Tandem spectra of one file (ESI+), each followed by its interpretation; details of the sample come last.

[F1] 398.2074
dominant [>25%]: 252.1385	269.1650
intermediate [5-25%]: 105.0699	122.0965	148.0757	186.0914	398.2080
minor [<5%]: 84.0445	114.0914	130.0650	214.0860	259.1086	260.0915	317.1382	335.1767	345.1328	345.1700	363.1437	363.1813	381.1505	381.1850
Assigned ions: 269.1650 C17H21N2O+, 252.1385 C17H18NO+, 148.0757 C9H10NO+, 105.0699 C8H9+. Likely formula C22H27N3O4 ([M+H]+, ion C22H28N3O4+). RT = 5.4 min.
Chance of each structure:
CN(CCc1cccc(C(=O)NC(CCC(N)=O)C(=O)O)c1)Cc1ccccc1 as [M+H]+ (in silico), p=0.08
CC(C=CC(=O)NC(CCC(N)=O)C(=O)O)=CC(C)C(=O)c1ccc(N(C)C)cc1 as [M+H-H2O]+, p=0.05
not listed, p=0.87

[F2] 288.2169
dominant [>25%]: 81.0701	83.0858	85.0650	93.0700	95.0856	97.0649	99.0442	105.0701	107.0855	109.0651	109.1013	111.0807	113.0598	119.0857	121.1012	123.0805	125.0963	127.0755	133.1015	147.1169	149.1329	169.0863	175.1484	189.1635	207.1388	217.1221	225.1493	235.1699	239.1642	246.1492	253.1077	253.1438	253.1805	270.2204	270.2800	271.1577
Fragment formulas: 253.1805 C15H25O3+, 149.1329 C11H17+, 109.1013 C8H13+, 95.0856 C7H11+. Ion formula C15H30NO4+; adduct and structure open. RT = 7.9 min

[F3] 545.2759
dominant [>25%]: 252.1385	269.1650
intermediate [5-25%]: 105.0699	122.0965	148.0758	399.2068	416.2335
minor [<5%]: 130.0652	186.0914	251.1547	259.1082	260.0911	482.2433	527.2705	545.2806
Fragment formulas: 269.1650 C17H21N2O+, 252.1385 C17H18NO+, 148.0758 C9H10NO+, 105.0699 C8H9+. Ion formula probably C31H37N4O5+. RT = 6.7 min.
Chance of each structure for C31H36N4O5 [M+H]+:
CC(C)Cc1cc(C(=O)N2CC3NC(=O)CN(C4CC4)Cc4cccc(c4)Oc4cccc(c4)COC3C2)on1, p=0.10
not listed, p=0.90

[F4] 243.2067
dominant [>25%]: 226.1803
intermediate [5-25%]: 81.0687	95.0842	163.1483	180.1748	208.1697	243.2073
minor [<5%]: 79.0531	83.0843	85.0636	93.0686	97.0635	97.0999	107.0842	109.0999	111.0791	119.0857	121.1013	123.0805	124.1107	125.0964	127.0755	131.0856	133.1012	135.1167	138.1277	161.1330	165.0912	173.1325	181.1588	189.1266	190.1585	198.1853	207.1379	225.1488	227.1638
Fragment formulas: 226.1803 C13H24NO2+, 180.1748 C12H22N+. Likely formula C13H26N2O2 ([M+H]+, ion C13H27N2O2+). RT = 6.2 min.
Chance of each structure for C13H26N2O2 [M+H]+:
tridecanediamide, NC(=O)CCCCCCCCCCCC(N)=O, p=0.39
not listed, p=0.61

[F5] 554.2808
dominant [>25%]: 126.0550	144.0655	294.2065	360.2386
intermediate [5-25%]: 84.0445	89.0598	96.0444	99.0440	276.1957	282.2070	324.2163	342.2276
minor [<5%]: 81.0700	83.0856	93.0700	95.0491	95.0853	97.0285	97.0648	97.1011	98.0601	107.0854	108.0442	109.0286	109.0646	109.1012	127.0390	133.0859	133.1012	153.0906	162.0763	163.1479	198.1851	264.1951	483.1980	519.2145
Fragments: 360.2386 C18H34NO6+, 342.2276 C18H32NO5+, 294.2065 C17H28NO3+, 144.0655 C6H10NO3+, 126.0550 C6H8NO2+, 96.0444 C5H6NO+. Likely formula C24H43NO13 ([M+H]+, ion C24H44NO13+). RT = 6.8 min

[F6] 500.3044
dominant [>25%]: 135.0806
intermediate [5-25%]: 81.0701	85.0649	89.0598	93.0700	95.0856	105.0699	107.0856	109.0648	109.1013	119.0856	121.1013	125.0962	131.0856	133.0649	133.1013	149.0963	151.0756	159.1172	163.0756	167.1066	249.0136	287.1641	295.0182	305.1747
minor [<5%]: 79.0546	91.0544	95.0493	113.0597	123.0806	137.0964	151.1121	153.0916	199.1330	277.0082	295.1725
Fragment formulas: 149.0963 C10H13O+, 135.0806 C9H11O+. Ion formula probably C26H46NO6S+. RT = 10.7 min

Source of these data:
Source given for the study: environmental samples
MS platform: Q Exactive
Study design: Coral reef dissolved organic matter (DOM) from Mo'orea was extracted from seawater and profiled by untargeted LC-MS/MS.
Material: seawater DOM (PPL extract)
Method: Q Exactive LC-MS/MS, PPL extract
Setting: coral reef, Mo'orea
Project: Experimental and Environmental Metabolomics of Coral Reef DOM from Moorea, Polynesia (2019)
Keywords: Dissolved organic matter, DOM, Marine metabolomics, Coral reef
